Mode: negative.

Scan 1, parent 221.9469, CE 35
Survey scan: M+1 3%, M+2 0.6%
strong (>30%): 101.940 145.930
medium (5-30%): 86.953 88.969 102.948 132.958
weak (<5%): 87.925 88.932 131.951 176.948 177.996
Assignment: Likely inorganic or metal-containing ion. Retention 452 s.

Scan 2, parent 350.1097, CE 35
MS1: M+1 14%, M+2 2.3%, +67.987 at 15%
strong (>30%): 87.008 [C3H3O3-]
medium (5-30%): 78.958 97.093 98.060 [C5H8NO-] 140.011 148.813 170.045 [C7H8NO4- loss of C6H12O6] 214.047 [C9H10O6-•] 227.883 257.894 275.904 303.899
weak (<5%): 165.032 225.930
Assignment: Likely formula C13H21NO10 ([M-H]-, ion C13H20NO10-). This scan alone may not settle the call. Retention 453 s.
Ranked candidates for C13H21NO10 [M-H]-: N-Acetyl-9-O-acetylneuraminic acid, CC(=O)NC1C(O)CC(O)(C(=O)O)OC1C(O)C(O)COC(C)=O: 0.43 | 7-O-Acetyl-N-acetylneuraminic acid, CC(=O)NC1C(O)CC(O)(C(=O)O)OC1C(OC(C)=O)C(O)CO: 0.09 | CC(=O)NC(C(O)CC(=O)C(=O)O)C(O)C(O)C(O)COC(C)=O: 0.04 | CC(=O)NC1C(O)CC(O)(C(=O)O)OC1C(O)C(CO)OC(C)=O: 0.03 | CC(=O)NC1C(OC(C)=O)CC(O)(C(=O)O)OC1C(O)C(O)CO: 0.03 | other: 0.38

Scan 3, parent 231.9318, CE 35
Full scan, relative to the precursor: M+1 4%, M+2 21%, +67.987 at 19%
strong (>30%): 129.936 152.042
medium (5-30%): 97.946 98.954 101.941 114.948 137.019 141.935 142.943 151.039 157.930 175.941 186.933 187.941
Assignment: Likely inorganic or metal-containing ion. Retention 453 s.

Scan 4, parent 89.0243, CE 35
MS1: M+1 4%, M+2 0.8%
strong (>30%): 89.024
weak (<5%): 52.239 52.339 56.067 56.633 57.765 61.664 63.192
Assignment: Ion formula probably C3H5O3-. This scan alone may not settle the call. Retention 455 s.

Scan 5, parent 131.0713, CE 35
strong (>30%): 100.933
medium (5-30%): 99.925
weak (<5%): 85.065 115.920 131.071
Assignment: Likely inorganic or metal-containing ion. The spectrum may be mixed. Retention 456 s.

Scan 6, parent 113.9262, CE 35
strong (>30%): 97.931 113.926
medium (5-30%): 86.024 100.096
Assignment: Likely inorganic or metal-containing ion. This scan alone may not settle the call. Retention 456 s.

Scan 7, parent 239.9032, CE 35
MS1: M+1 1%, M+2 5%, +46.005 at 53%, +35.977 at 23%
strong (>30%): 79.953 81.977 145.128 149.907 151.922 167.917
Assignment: Likely iron adduct ion: FeC3H4O7S-. Retention 458 s.

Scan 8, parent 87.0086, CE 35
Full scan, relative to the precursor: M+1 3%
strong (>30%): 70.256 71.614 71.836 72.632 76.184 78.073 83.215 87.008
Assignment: Ion formula probably C3H3O3-. This scan alone may not settle the call. Much of the strong signal is not assigned to this ion. Retention 458 s.

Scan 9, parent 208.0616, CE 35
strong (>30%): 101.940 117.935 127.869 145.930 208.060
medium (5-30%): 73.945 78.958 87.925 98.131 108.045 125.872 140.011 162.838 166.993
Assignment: Ion formula probably C10H10NO4-. This scan alone may not settle the call. Much of the strong signal is not assigned to this ion. The spectrum may be mixed. Retention 458 s.

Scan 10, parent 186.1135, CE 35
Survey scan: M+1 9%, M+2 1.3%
strong (>30%): 117.928 125.096 [C8H13O- loss of CH3NO2] 186.113 [C9H16NO3- (precursor)]
medium (5-30%): 54.068 67.033 126.143 177.193
Assignment: Ion formula probably C9H16NO3-. Retention 459 s.

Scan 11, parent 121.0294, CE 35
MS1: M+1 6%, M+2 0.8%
strong (>30%): 121.029 [C7H5O2- (precursor)]
medium (5-30%): 92.026 [C6H4O-•] 93.034 [C6H5O- loss of CO]
weak (<5%): 86.002 99.104 99.895
Assignment: [M-H]- of C7H6O2; a weak lead is 4-hydroxybenzaldehyde, O=Cc1ccc(O)cc1 or something close to it. Likely class: Organooxygen compounds. Retention 459 s.
Ranked candidates for C7H6O2 [M-H]-: 4-hydroxybenzaldehyde, O=Cc1ccc(O)cc1: 0.41 | 3-Hydroxybenzaldehyde, O=Cc1cccc(O)c1: 0.15 | 2-Hydroxybenzaldehyde, O=Cc1ccccc1O: 0.15 | other: 0.29

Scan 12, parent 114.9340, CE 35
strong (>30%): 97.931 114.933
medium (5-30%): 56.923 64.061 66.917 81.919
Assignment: Likely inorganic or metal-containing ion. Retention 459 s.

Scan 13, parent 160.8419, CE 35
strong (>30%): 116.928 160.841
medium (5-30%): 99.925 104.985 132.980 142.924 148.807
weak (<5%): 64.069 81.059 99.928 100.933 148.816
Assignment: Likely inorganic or metal-containing ion. The spectrum may be mixed. Retention 460 s.

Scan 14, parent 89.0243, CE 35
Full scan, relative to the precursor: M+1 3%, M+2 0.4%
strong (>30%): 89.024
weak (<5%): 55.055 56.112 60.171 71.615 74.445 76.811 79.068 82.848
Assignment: Ion formula probably C3H5O3-. This scan alone may not settle the call. Retention 460 s.

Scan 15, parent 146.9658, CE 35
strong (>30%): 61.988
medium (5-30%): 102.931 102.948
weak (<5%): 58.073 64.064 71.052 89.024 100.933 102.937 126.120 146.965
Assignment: Likely inorganic or metal-containing ion. This scan alone may not settle the call. Retention 460 s.

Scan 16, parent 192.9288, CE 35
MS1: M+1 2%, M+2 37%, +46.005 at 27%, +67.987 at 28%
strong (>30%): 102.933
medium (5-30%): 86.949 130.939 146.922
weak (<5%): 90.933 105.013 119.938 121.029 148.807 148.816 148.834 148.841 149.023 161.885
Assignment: Likely inorganic or metal-containing ion. Retention 461 s.

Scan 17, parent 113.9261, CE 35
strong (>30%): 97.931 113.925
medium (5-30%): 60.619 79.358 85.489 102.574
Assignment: Likely inorganic or metal-containing ion. This scan alone may not settle the call. Retention 463 s.

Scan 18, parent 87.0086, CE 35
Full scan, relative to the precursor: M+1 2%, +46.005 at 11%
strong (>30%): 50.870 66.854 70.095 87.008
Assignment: Ion formula probably C3H3O3-. This scan alone may not settle the call. Much of the strong signal is not assigned to this ion. Retention 463 s.

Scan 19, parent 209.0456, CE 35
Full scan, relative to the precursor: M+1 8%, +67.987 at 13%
strong (>30%): 121.029 [C7H5O2- loss of C3H4O3]
medium (5-30%): 50.052 74.912 120.021 [C7H4O2-•] 165.011 178.910 200.937 209.044 [C10H9O5- (precursor)]
weak (<5%): 59.921
Assignment: Likely formula C10H10O5 ([M-H]-, ion C10H9O5-). Retention 468 s.
Ranked candidates for C10H10O5 [M-H]-: 4-[(2-hydroxyethoxy)carbonyl]benzoic acid, O=C(O)c1ccc(C(=O)OCCO)cc1: 0.38 | 4-(methoxymethoxycarbonyl)benzoic acid, COCOC(=O)c1ccc(C(=O)O)cc1: 0.06 | other: 0.56

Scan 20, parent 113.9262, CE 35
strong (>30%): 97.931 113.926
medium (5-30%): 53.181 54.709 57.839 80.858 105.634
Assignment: Likely inorganic or metal-containing ion. This scan alone may not settle the call. Retention 470 s.

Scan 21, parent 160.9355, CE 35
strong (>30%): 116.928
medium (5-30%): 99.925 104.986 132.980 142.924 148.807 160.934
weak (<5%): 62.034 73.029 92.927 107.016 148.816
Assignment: Likely inorganic or metal-containing ion. The spectrum may be mixed. Retention 470 s.

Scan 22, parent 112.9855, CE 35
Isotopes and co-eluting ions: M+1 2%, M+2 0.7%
strong (>30%): 68.995 [CF3- loss of CO2] 84.990 [CF3O- loss of CO]
medium (5-30%): 79.057 112.985 [C2F3O2- (precursor)]
Assignment: [M-H]- of C2HF3O2; a weak lead is Trifluoroacetic acid, O=C(O)C(F)(F)F or something close to it. Likely class: Carboxylic acids and derivatives. Retention 470 s.
Ranked candidates for C2HF3O2 [M-H]-: Trifluoroacetic acid, O=C(O)C(F)(F)F: 0.47 | other: 0.53

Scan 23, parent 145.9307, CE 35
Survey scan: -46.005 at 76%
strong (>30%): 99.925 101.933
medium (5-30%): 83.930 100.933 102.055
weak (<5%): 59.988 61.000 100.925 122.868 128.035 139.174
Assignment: Likely inorganic or metal-containing ion. Retention 472 s.

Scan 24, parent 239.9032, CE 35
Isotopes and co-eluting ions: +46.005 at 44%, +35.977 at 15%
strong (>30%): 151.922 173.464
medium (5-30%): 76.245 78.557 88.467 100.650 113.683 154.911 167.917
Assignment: Ion formula probably C6HCl3NO3-. This scan alone may not settle the call. Much of the strong signal is not assigned to this ion. Retention 473 s.

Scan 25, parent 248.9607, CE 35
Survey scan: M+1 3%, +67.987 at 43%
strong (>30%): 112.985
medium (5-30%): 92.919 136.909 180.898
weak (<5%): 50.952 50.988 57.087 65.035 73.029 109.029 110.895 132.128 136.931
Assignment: Likely inorganic or metal-containing ion. This scan alone may not settle the call. Retention 473 s.

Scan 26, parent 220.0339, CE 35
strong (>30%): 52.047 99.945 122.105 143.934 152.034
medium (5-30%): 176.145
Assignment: Ion formula probably C11H7O5-. What was isolated is the M+1 isotope of that ion. The spectrum may be mixed. Retention 473 s.

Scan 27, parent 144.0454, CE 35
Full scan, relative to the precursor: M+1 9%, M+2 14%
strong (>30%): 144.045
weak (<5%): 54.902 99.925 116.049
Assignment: Likely formula C9H7NO ([M-H]-, ion C9H6NO-). Retention 475 s.

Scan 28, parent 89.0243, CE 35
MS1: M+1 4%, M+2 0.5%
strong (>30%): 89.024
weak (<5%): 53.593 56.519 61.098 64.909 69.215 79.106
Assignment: Composition C3H5O3-; not identified further. This scan alone may not settle the call. Retention 476 s.

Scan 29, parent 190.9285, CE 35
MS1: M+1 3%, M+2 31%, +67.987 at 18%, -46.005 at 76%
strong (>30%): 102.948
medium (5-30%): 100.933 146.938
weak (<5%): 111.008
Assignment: Likely inorganic or metal-containing ion. Retention 476 s.

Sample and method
Organism or sample type: Homo sapiens
MS platform: Thermo Fusion Tribrid Orbitrap
Treatment: none (non-IBD control)
Material: colon biopsy
Clinical group: non-IBD control
This injection: factor: Control; sample source: Biopsy; chromatography: Reversed phase; ACQUITY UPLC CSH C18 (100 x 1 mm, 1.7 um)
Dataset: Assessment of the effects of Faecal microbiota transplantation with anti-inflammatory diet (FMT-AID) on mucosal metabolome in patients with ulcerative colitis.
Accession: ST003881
